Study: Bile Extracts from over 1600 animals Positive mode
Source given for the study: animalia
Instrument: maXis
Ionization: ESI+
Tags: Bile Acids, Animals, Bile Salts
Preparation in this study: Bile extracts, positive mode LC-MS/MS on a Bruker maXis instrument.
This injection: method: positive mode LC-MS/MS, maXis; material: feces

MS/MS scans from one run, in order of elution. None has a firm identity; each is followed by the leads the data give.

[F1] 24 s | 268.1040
114.068 8
136.064 29
137.044 100
138.053 8
149.111 7
150.057 5
152.056 33 C5H6N5O+ (C5H8O3 lost)
153.040 15 C5H5N4O2+ (C5H9NO2 lost)
165.054 5
Result: [M+H]+ of C10H13N5O4; best candidate, uncertain: Adenosine, Nc1ncnc2c1ncn2C1OC(CO)C(O)C1O. Class: Purine nucleosides.
Chance of each structure for C10H13N5O4 [M+H]+: Adenosine, Nc1ncnc2c1ncn2C1OC(CO)C(O)C1O, p=0.63; 2'-Deoxyguanosine, N=c1nc(O)c2ncn(C3CC(O)C(CO)O3)c2[nH]1, p=0.03; other, p=0.34

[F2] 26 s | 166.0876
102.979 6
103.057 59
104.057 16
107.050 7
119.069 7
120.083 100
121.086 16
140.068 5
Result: Precursor loses CH2O2 to 120.083. Candidate ion formulas, none certain: C6H16NO2S+ (score 0.09, explains 50%).

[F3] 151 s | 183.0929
115.035 4
115.054 8 C9H7+ (C3H4N2 lost)
119.968 4
121.091 4
140.048 5 C10H6N+ (C2H5N lost)
142.071 4
156.079 9 C11H10N+ (HCN lost)
167.060 11 C11H7N2+ (CH4 lost)
168.068 17
183.092 100 C12H11N2+ (precursor)
Result: C12H11N2+; most likely C12H10N2 as [M+H]+. No structure assigned.
Chance of each structure for C12H10N2 [M+H]+: Marinoquinoline A, Cc1nc2ccccc2c2cc[nH]c12, p=0.08; Cc1[nH]ccc2c3ccccc3nc1-2 (in silico), p=0.06; Marinoquinoline J, Cn1cc2nccc-2c2ccccc21, p=0.04; other, p=0.82

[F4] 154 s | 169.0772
115.054 12 C9H7+ (C2H2N2 lost)
116.063 3
141.061 2
142.070 4
143.051 2
167.020 1
169.077 100 C11H9N2+ (precursor)
Result: C11H9N2+; most likely C11H8N2 as [M+H]+. No structure assigned. This scan alone may not settle the call.
Chance of each structure for C11H8N2 [M+H]+: Norharman, c1ccc2c(c1)[nH]c1cnccc12, p=0.25; Carboline, c1ccc2c(c1)[nH]c1ncccc12, p=0.03; other, p=0.72

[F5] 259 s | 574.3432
126.023 61 C2H8NO3S+
147.118 21
159.117 29 C12H15+
185.133 20 C14H17+
199.145 27
200.155 15
209.136 16 C13H21S+
211.148 33 C16H19+
250.112 26 C10H20NO4S+
251.183 15
253.199 15 C16H29S+
269.189 25 C19H25O+
279.211 16
367.296 18 C26H39O+
377.285 56
378.295 16
395.292 35 C27H39O2+ (C2H13NO6S lost)
396.306 16
502.297 100 C29H44NO4S+ (H8O4 lost)
503.298 52
520.313 42 C29H46NO5S+ (3 H2O lost)
521.311 16 C26H49O8S+ (C3H3N lost)
Result: Ion formula probably C29H52NO8S+. Class: Steroids and steroid derivatives.

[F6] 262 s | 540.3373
145.099 8
148.006 100 C4H6NO3S+
159.120 10 C9H19S+
161.098 7 C8H17OS+
173.132 6 C13H17+
187.149 7 C14H19+
213.167 7 C13H25S+
214.059 7
238.170 8
269.185 8
359.233 8
377.252 7 C23H37O2S+ (C6H13NO4 lost)
379.294 8
395.257 17 C26H35O3+ (C3H15NO3S lost)
484.237 26
485.235 9
486.226 13
502.260 19
503.245 15
520.273 18
521.277 9
538.290 7
Result: Ion formula probably C29H50NO6S+. This scan alone may not settle the call.

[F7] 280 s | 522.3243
105.074 8 C5H13S+
126.023 16 C2H8NO3S+
147.120 8 C8H19S+
148.005 100 C4H6NO3S+
159.120 18 C9H19S+
161.133 11 C12H17+
175.153 9 C10H23S+
199.148 9 C15H19+
201.160 16
203.177 8
213.163 14 C16H21+
215.181 11 C13H27S+
250.111 14 C10H20NO4S+
253.196 8
316.161 8
361.258 9 C23H37OS+ (C6H11NO4 lost)
379.297 16 C27H39O+ (C2H9NO4S lost)
381.316 8
486.265 75
487.256 18
504.272 19
506.333 9
Result: C29H48NO5S+; most likely C29H51NO7S as [M+H-2H2O]+. No structure assigned. This scan alone may not settle the call.

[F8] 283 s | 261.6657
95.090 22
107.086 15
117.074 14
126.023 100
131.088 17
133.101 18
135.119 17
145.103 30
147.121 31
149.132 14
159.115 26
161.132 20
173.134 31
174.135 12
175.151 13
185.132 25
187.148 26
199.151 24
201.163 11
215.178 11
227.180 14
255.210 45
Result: Unknown.

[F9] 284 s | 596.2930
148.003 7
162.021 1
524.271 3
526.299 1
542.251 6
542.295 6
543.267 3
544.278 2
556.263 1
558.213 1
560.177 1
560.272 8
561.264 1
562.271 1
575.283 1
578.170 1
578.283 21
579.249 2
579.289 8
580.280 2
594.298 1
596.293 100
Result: Precursor loses H2O to 578.283, 2 H2O to 560.272. Candidate ion formulas, none certain: C32H42N3O8+ (score 0.21, explains 80%).

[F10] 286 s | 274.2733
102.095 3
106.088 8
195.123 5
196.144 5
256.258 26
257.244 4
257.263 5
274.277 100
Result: The ion is C16H36NO2+. This scan alone may not settle the call.

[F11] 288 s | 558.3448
126.023 65 C2H8NO3S+
145.099 28 C11H13+
159.114 29
187.149 36 C14H19+
201.166 43 C12H25S+
213.163 75 C16H21+
215.182 27 C13H27S+
227.180 41 C17H23+
241.194 46 C18H25+
248.093 42
250.108 75 C13H16NO4+
253.196 44
254.200 44
255.207 50
367.300 45
379.299 62
395.295 100
396.296 31
502.299 28
504.314 82 C29H46NO4S+ (3 H2O lost)
505.312 36
520.302 38
Result: Tentatively CC(CCCC(C)C1CCC2C3C(O)CC4CC(O)CCC4(C)C3CC(O)C12C)C(=O)NCCS(=O)(=O)O or a related isomer (C29H51NO7S, [M+H]+). Class: Steroids and steroid derivatives.
Chance of each structure for C29H51NO7S [M+H]+: CC(CCCC(C)C1CCC2C3C(O)CC4CC(O)CCC4(C)C3CC(O)C12C)C(=O)NCCS(=O)(=O)O, p=0.14; CC(CCCC(C)C1C(O)CC2C3C(O)CC4CC(O)CCC4(C)C3CCC21C)C(=O)NCCS(=O)(=O)O (in silico), p=0.07; CC(CCCC(C)C1CCC2C3C(O)CC4CC(O)CC(O)C4(C)C3CCC12C)C(=O)NCCS(=O)(=O)O, p=0.04; other, p=0.75

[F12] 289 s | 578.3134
136.046 5
142.941 8 C2NaO4S+
148.005 100
272.091 5
293.111 5
419.290 8
435.294 5
437.248 4
437.301 20 C27H42NaO3+ (C2H7NO4S lost)
453.298 5
455.283 7
455.313 14
473.326 12
524.258 5
526.277 12 C25H45NNaO7S+ (C4H4 lost)
527.286 6
527.323 5
542.291 12
543.299 6
560.295 16
561.298 5
562.310 6
Result: C29H49NNaO7S+; most likely C29H49NO7S as [M+Na]+. No structure assigned. Class: Steroids and steroid derivatives. This scan alone may not settle the call.

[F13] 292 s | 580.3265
148.006 100 C4H6NO3S+
149.004 6
150.007 7
187.149 4
205.154 3
401.202 3
419.291 4
437.303 15
455.315 7
456.286 3
473.315 3
474.311 7
526.206 4
526.282 11
527.306 6 C28H47O7S+ (CH4NNa lost)
542.291 14
543.300 8
544.302 6
560.295 6
561.234 3
562.323 8
578.225 4
Result: C29H51NNaO7S+; most likely C29H51NO7S as [M+Na]+. No structure assigned.

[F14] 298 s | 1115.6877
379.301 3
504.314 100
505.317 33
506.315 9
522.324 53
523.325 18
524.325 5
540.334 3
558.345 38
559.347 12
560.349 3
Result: The ion is C58H103N2O14S2+.

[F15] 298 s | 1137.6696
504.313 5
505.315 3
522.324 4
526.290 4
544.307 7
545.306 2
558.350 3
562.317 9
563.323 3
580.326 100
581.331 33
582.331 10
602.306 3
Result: Ion formula probably C58H102N2NaO14S2+. Some main peaks are unassigned, so the spectrum may be mixed.

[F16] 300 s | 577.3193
126.023 2
148.006 53
253.195 2
352.148 3
366.170 2
378.170 4
379.296 7
380.184 2
400.296 2
401.281 3
455.309 4 C27H44NaO4+ (C3H6O3S lost)
504.315 26
505.319 10
506.312 3
522.327 4
526.295 100
527.299 14
544.306 50
545.310 6
562.314 16
563.316 2
Result: Ion formula probably C30H50NaO7S+. Another ion of the same compound would help confirm this.

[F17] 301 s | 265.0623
113.001 4 CH6O4P+ (C12H8 lost)
143.025 7
152.063 39
153.070 25 C12H9+ (CH5O4P lost)
154.077 3
159.022 13
165.066 3
168.057 3
169.068 5
170.074 3
171.021 11 C7H8O3P+ from *P(=O)(OC)Oc1ccccc1
171.082 3
189.032 100 C7H10O4P+ from *OP(=O)(OC)Oc1ccccc1
190.036 7
215.026 6
233.038 19 C12H10O3P+ (CH4O lost)
234.040 3
247.055 2
251.049 3
265.062 72 C13H14O4P+ (precursor)
Result: Likely methyl diphenyl phosphate, COP(=O)(Oc1ccccc1)Oc1ccccc1 (C13H13O4P, [M+H]+).
Chance of each structure for C13H13O4P [M+H]+: methyl diphenyl phosphate, COP(=O)(Oc1ccccc1)Oc1ccccc1, p=0.70; other, p=0.30

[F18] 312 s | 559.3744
123.118 28 C9H15+
126.015 16
136.042 12 C4H10NO2S+
140.147 18
142.941 35
145.101 10 C11H13+
148.006 42 C4H6NO3S+
159.114 16
185.132 22 C14H17+
199.150 12 C12H23S+
213.161 10 C11H21N2O2+
227.183 10 C14H27S+
241.199 9 C15H29S+
248.099 9
250.107 16 C13H16NO4+
253.194 17 C19H25+
255.210 12 C19H27+
379.295 28
437.295 22 C22H45O6S+ (C7H10N2 lost)
504.310 52
505.321 23
559.377 100 C29H55N2O6S+ (precursor)
Result: C29H55N2O6S+; most likely C29H51NO6S as [M+NH4]+. No structure assigned. Class: Steroids and steroid derivatives. This scan alone may not settle the call.
Chance of each structure for C29H51NO6S [M+NH4]+: 3alpha,7alpha-dihydroxy-5beta-cholestan-26-oyl taurine, CC(CCCC(C)C1CCC2C3C(O)CC4CC(O)CCC4(C)C3CCC12C)C(=O)NCCS(=O)(=O)O, p=0.36; other, p=0.64

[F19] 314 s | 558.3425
123.117 34 C9H15+
126.025 33
140.148 15
142.940 23
159.119 28 C9H19S+
161.139 13
171.115 15
175.150 19 C10H23S+
184.069 19
199.147 37 C15H19+
213.169 40 C13H25S+
215.181 16
241.194 27 C18H25+
250.108 15 C13H16NO4+
253.191 18
255.206 13
379.297 57 C27H39O+ (C2H13NO6S lost)
437.300 16
504.315 100 C29H46NO4S+ (3 H2O lost)
505.301 29 C29H45O5S+ (2 H2O + NH3 lost)
505.329 35
506.318 14
Result: Ion formula probably C29H52NO7S+.
Chance of each structure for C29H51NO7S [M+H]+: CC(CCCC(C)C1CCC2C3C(O)CC4CC(O)CCC4(C)C3CC(O)C12C)C(=O)NCCS(=O)(=O)O, p=0.29; CC(CCCC(C)C1CCC2C3C(O)CC4CC(O)CC(O)C4(C)C3CCC12C)C(=O)NCCS(=O)(=O)O, p=0.03; other, p=0.68

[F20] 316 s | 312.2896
95.073 3
95.087 2
123.119 3
126.094 10
147.119 3
149.023 19
238.205 2
262.213 2
262.250 9 C18H32N+ (CH6O2 lost)
264.264 16
265.276 4
266.200 3
266.240 7
266.283 28 C18H36N+ (CH2O2 lost)
267.293 6
276.271 13 C19H34N+ (2 H2O lost)
282.266 3
294.190 3
294.279 100 C19H36NO+ (H2O lost)
295.282 27
296.286 4
312.291 18 C19H38NO2+ (precursor)
Result: The ion is C19H38NO2+. This scan alone may not settle the call.

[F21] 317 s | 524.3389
95.089 31
121.101 29 C9H13+
126.024 83
133.102 31 C10H13+
135.116 33 C10H15+
147.117 52 C11H15+
149.134 33
159.118 31 C12H15+
161.134 70 C9H21S+
163.151 26
175.149 58 C13H19+
189.166 26 C11H25S+
201.165 73
213.165 27
215.181 59 C13H27S+
219.175 28 C15H23O+
231.174 25 C16H23O+
250.111 61 C10H20NO4S+
381.312 100 C27H41O+ (C2H9NO4S lost)
382.316 30
506.327 98 C29H48NO4S+ (H2O lost)
507.336 34
Result: Tentatively 3alpha,7alpha-dihydroxy-5beta-cholestan-26-oyl taurine, CC(CCCC(C)C1CCC2C3C(O)CC4CC(O)CCC4(C)C3CCC12C)C(=O)NCCS(=O)(=O)O or a related isomer (C29H51NO6S, [M+H-H2O]+). Class: Steroids and steroid derivatives.
Chance of each structure for C29H51NO6S [M+H-H2O]+: 3alpha,7alpha-dihydroxy-5beta-cholestan-26-oyl taurine, CC(CCCC(C)C1CCC2C3C(O)CC4CC(O)CCC4(C)C3CCC12C)C(=O)NCCS(=O)(=O)O, p=0.41; other, p=0.59

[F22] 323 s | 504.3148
95.087 24
107.086 23 C8H11+
126.022 48 C2H8NO3S+
133.103 41 C7H17S+
147.118 33 C8H19S+
149.136 32
159.118 28 C12H15+
161.135 55 C9H21S+
163.150 29
173.133 25 C13H17+
175.146 33 C13H19+
189.165 38 C11H25S+
199.148 24 C15H19+
201.166 100 C12H25S+
203.181 31
213.168 26 C13H25S+
215.178 94 C16H23+
222.083 24
243.210 33 C18H27+
250.110 30 C10H20NO4S+
255.216 20 C16H31S+
381.316 64
Result: Ion formula probably C29H46NO4S+. Possibly formed in the source.
